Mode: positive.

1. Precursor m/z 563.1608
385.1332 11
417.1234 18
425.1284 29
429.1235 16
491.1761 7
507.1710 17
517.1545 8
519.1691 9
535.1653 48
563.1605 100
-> Ion formula probably C36H23N2O5+. (p = 0.62). Retention time: 521 s.
Peak formulas, by exact mass: 563.1605 precursor; 535.1653 C35H23N2O4+ (loss of CO); 519.1691 C35H23N2O3+ (loss of CO2); 517.1545 C35H21N2O3+ (loss of CH2O2); 507.1710 C34H23N2O3+ (loss of C2O2); 491.1761 C34H23N2O2+ (loss of C2O3); 429.1235 C28H17N2O3+; 425.1284 C29H17N2O2+; 417.1234 C27H17N2O3+; 385.1332 C27H17N2O+

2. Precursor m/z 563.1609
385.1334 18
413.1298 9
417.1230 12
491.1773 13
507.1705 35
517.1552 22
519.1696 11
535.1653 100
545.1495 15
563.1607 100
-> Ion formula probably C36H23N2O5+. (p = 0.62). Retention time: 531 s.
Peak formulas, by exact mass: 563.1607 precursor; 545.1495 C36H21N2O4+ (loss of H2O); 535.1653 C35H23N2O4+ (loss of CO); 519.1696 C35H23N2O3+ (loss of CO2); 517.1552 C35H21N2O3+ (loss of CH2O2); 507.1705 C34H23N2O3+ (loss of C2O2); 491.1773 C34H23N2O2+ (loss of C2O3); 417.1230 C27H17N2O3+; 413.1298 C28H17N2O2+; 385.1334 C27H17N2O+

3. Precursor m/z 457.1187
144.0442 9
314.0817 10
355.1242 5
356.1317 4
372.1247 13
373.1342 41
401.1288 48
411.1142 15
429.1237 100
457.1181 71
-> Likely formula C29H16N2O4 ([M+H]+, ion C29H17N2O4+). (p = 0.81). Retention time: 533 s.
Peak formulas, by exact mass: 457.1181 precursor; 429.1237 C28H17N2O3+ (loss of CO); 411.1142 C28H15N2O2+ (loss of CH2O2); 401.1288 C27H17N2O2+ (loss of C2O2); 373.1342 C26H17N2O+ (loss of C3O3); 372.1247 C26H16N2O+•; 355.1242 C26H15N2+; 314.0817 C20H12NO3+; 144.0442 C9H6NO+

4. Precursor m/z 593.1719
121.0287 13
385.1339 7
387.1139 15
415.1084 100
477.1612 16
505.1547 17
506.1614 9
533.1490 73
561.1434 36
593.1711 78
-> Ion formula probably C37H25N2O6+. (p = 0.66). Retention time: 535 s.
Peak formulas, by exact mass: 593.1711 precursor; 561.1434 C36H21N2O5+ (loss of CH4O); 533.1490 C35H21N2O4+ (loss of C2H4O2); 505.1547 C34H21N2O3+ (loss of C3H4O3); 477.1612 C33H21N2O2+; 415.1084 C27H15N2O3+; 387.1139 C26H15N2O2+; 385.1339 C27H17N2O+; 121.0287 C7H5O2+

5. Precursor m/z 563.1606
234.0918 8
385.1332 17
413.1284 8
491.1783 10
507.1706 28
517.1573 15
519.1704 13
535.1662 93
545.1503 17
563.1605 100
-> Ion formula probably C36H23N2O5+. (p = 0.62). Retention time: 537 s.
Peak formulas, by exact mass: 563.1605 precursor; 545.1503 C36H21N2O4+ (loss of H2O); 535.1662 C35H23N2O4+ (loss of CO); 519.1704 C35H23N2O3+ (loss of CO2); 517.1573 C35H21N2O3+ (loss of CH2O2); 507.1706 C34H23N2O3+ (loss of C2O2); 491.1783 C34H23N2O2+ (loss of C2O3); 413.1284 C28H17N2O2+; 385.1332 C27H17N2O+; 234.0918 C16H12NO+

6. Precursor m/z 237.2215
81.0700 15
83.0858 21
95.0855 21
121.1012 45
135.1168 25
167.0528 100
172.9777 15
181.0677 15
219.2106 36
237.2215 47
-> The ion is C16H29O+. May be an in-source fragment. (p = 0.99). Retention time: 552 s.
Peak formulas, by exact mass: 237.2215 precursor; 219.2106 C16H27+ (loss of H2O); 135.1168 C10H15+; 121.1012 C9H13+; 95.0855 C7H11+; 83.0858 C6H11+; 81.0700 C6H9+

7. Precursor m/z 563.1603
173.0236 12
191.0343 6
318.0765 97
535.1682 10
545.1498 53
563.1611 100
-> Ion formula probably C36H23N2O5+. (p = 0.57). Retention time: 553 s.
Peak formulas, by exact mass: 563.1611 precursor; 545.1498 C36H21N2O4+ (loss of H2O); 535.1682 C35H23N2O4+ (loss of CO); 318.0765 C19H12NO4+; 191.0343 C10H7O4+

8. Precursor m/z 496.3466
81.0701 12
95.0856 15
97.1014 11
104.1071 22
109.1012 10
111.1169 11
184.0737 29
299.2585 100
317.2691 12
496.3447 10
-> Ion formula probably C24H50NO9+. Class: Glycerolipids. This scan alone may not settle the call. (p = 0.87). Retention time: 553 s.
Peak formulas, by exact mass: 496.3447 precursor; 317.2691 C18H37O4+; 299.2585 C18H35O3+; 184.0737 C9H12O4+•; 111.1169 C8H15+; 109.1012 C8H13+; 97.1014 C7H13+; 95.0856 C7H11+; 81.0701 C6H9+

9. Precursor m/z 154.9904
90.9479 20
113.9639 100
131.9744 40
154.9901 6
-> Reads as iron adduct ion (FeC4H7N2O+). (p = 0.92). Retention time: 554 s.

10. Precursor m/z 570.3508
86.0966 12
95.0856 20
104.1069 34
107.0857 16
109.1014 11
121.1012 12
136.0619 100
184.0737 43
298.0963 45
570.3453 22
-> Low-mass fragments fit 136.0619 C5H6N5+, 121.1012 C9H13+, 109.1014 C8H13+, 107.0857 C8H11+, 104.1069 C5H14NO+, 95.0856 C7H11+, 86.0966 C5H12N+. Retention time: 557 s.

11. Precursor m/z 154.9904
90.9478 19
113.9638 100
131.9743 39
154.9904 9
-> Reads as iron adduct ion (FeC4H7N2O+). (p = 0.92). Retention time: 560 s.

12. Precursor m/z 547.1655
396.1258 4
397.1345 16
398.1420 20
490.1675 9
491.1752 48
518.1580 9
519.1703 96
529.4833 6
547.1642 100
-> Mass differences fit CO to 519.1703. Candidate ion formulas, none certain: C21H32NaO15+ (90% of fragment height); C28H27N4O6S+ (86% of fragment height). Retention time: 561 s.

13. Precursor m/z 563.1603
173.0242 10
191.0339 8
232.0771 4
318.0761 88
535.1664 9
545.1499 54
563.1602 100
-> Ion formula probably C36H23N2O5+. (p = 0.57). Retention time: 562 s.
Peak formulas, by exact mass: 563.1602 precursor; 545.1499 C36H21N2O4+ (loss of H2O); 535.1664 C35H23N2O4+ (loss of CO); 318.0761 C19H12NO4+; 191.0339 C10H7O4+

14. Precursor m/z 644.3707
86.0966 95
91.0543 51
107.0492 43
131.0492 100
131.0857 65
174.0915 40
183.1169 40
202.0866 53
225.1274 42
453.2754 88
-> Low-mass fragments fit 131.0857 C10H11+, 107.0492 C7H7O+, 91.0543 C7H7+, 86.0966 C5H12N+. Candidate ion formulas, none certain: C38H50N3O6+ (100% of fragment height). Retention time: 567 s.

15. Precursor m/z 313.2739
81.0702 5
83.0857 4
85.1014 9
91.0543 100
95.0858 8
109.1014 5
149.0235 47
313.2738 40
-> A weak lead: MG 16:0, C19H38O4, [M+H-H2O]+. (p = 0.67). Retention time: 572 s.
Peak formulas, by exact mass: 313.2738 precursor; 109.1014 C8H13+; 95.0858 C7H11+; 91.0543 C7H7+; 85.1014 C6H13+; 83.0857 C6H11+; 81.0702 C6H9+

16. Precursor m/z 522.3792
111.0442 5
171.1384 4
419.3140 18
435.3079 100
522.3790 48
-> Ion formula probably C28H53NNaO6+. This scan alone may not settle the call. (p = 0.78). Retention time: 576 s.
Peak formulas, by exact mass: 522.3790 precursor; 435.3079 C24H44NaO5+ (loss of C4H9NO); 171.1384 C10H19O2+; 111.0442 C6H7O2+

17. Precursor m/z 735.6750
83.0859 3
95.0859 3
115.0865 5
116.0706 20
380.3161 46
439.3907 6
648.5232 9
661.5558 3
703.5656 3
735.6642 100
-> Low-mass fragments fit 116.0706 C5H10NO2+, 115.0865 C5H11N2O+, 95.0859 C7H11+, 83.0859 C6H11+. Retention time: 576 s.

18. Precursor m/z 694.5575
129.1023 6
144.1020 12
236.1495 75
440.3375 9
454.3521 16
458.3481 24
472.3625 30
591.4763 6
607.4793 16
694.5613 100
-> Low-mass fragments fit 144.1020 C7H14NO2+, 129.1023 C6H13N2O+. Retention time: 578 s.

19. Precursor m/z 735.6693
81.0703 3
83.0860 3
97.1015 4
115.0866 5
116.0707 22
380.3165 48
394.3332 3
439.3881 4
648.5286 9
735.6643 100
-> Low-mass fragments fit 116.0707 C5H10NO2+, 115.0866 C5H11N2O+, 97.1015 C7H13+, 83.0860 C6H11+, 81.0703 C6H9+. Retention time: 581 s.

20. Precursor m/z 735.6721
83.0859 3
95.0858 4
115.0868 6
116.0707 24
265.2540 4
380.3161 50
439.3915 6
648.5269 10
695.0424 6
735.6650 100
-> Low-mass fragments fit 116.0707 C5H10NO2+, 115.0868 C5H11N2O+, 95.0858 C7H11+, 83.0859 C6H11+. Retention time: 582 s.

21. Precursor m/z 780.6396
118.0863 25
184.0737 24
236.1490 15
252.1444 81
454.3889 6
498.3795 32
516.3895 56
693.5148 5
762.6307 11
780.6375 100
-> Ion formula probably C46H86NO8+. (p = 0.62). Retention time: 582 s.
Peak formulas, by exact mass: 780.6375 precursor; 516.3895 C28H54NO7+; 498.3795 C28H52NO6+; 454.3889 C27H52NO4+; 252.1444 C10H22NO6+; 236.1490 C10H22NO5+; 184.0737 C9H12O4+•; 118.0863 C5H12NO2+

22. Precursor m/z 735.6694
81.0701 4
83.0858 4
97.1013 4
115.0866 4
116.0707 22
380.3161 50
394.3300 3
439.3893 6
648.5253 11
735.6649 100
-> Low-mass fragments fit 116.0707 C5H10NO2+, 115.0866 C5H11N2O+, 97.1013 C7H13+, 83.0858 C6H11+, 81.0701 C6H9+. Retention time: 587 s.

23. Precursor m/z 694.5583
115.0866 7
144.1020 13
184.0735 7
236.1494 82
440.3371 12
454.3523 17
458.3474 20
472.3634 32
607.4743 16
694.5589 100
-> Low-mass fragments fit 144.1020 C7H14NO2+, 115.0866 C5H11N2O+. Retention time: 592 s.

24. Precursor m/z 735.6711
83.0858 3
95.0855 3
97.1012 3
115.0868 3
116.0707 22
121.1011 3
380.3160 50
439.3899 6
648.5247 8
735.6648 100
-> Low-mass fragments fit 121.1011 C9H13+, 116.0707 C5H10NO2+, 115.0868 C5H11N2O+, 97.1012 C7H13+, 95.0855 C7H11+, 83.0858 C6H11+. Retention time: 592 s.

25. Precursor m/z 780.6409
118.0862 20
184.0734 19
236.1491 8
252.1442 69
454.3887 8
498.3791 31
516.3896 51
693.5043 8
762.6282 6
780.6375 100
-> Low-mass fragments fit 118.0862 C5H12NO2+. Retention time: 594 s.

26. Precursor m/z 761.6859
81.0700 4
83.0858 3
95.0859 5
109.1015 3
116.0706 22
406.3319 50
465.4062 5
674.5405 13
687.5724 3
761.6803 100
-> Low-mass fragments fit 116.0706 C5H10NO2+, 109.1015 C8H13+, 95.0859 C7H11+, 83.0858 C6H11+, 81.0700 C6H9+. Retention time: 596 s.

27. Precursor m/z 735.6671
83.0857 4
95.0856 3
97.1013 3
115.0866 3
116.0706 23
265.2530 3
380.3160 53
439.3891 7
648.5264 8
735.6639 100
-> Low-mass fragments fit 116.0706 C5H10NO2+, 115.0866 C5H11N2O+, 97.1013 C7H13+, 95.0856 C7H11+, 83.0857 C6H11+. Retention time: 596 s.

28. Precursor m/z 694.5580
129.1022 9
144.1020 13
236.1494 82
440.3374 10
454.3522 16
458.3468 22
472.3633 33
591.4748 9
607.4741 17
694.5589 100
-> Low-mass fragments fit 144.1020 C7H14NO2+. Retention time: 597 s.

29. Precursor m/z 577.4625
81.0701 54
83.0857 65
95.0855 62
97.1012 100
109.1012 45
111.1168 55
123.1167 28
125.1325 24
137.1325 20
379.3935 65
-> Candidate ion formulas, none certain: C39H61O3+ (89% of fragment height). Assuming C39H61O3+: assigned ions: 379.3935 C26H51O+, 137.1325 C10H17+, 125.1325 C9H17+, 123.1167 C9H15+, 111.1168 C8H15+, 109.1012 C8H13+, 97.1012 C7H13+, 95.0855 C7H11+, 83.0857 C6H11+, 81.0701 C6H9+. Retention time: 601 s.

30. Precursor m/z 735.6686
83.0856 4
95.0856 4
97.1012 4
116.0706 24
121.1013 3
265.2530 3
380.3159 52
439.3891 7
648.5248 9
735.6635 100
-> Low-mass fragments fit 121.1013 C9H13+, 116.0706 C5H10NO2+, 97.1012 C7H13+, 95.0856 C7H11+, 83.0856 C6H11+. Retention time: 602 s.

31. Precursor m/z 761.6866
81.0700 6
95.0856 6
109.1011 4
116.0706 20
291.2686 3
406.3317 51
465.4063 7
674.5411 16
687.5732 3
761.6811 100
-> Low-mass fragments fit 116.0706 C5H10NO2+, 109.1011 C8H13+, 95.0856 C7H11+, 81.0700 C6H9+. Retention time: 602 s.

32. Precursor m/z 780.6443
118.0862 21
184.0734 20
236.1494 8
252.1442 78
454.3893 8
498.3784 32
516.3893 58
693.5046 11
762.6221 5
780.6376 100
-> Low-mass fragments fit 118.0862 C5H12NO2+. Retention time: 603 s.

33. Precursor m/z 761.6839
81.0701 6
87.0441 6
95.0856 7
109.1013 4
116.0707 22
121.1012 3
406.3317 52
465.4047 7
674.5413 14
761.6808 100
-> Low-mass fragments fit 121.1012 C9H13+, 116.0707 C5H10NO2+, 109.1013 C8H13+, 95.0856 C7H11+, 87.0441 C4H7O2+, 81.0701 C6H9+. Retention time: 603 s.

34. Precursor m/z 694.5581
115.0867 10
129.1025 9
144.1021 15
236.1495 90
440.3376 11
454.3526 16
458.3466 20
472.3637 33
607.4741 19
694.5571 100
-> Low-mass fragments fit 144.1021 C7H14NO2+, 129.1025 C6H13N2O+, 115.0867 C5H11N2O+. Retention time: 605 s.

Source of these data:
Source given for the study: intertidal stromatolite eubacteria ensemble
Acquired on: Q Exactive
Preparation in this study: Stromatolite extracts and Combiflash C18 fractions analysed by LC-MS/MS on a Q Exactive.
Flag: 10
Setting: intertidal pool
Material: stromatolite
Study: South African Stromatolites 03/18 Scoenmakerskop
